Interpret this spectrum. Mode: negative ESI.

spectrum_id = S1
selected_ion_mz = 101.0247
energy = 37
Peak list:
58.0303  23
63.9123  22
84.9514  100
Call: Ion formula C4H5O3-; adduct and structure open. The spectrum may be mixed. Eluted at 31.8 min.

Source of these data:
Organism: Mus musculus
MS platform: Thermo Q Exactive Plus Orbitrap
Treatment: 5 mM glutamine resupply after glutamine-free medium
Genotype: wild type
Time: 60 min after glutamine
Material: primary hepatocytes
Sample: chromatography: Other; HILICpak VT50 2D column (150 mm x 2.0 mm, 5 µm particle size, Shodex, Japan)
Study: GLS2KO vs WT mouse hepatocytes
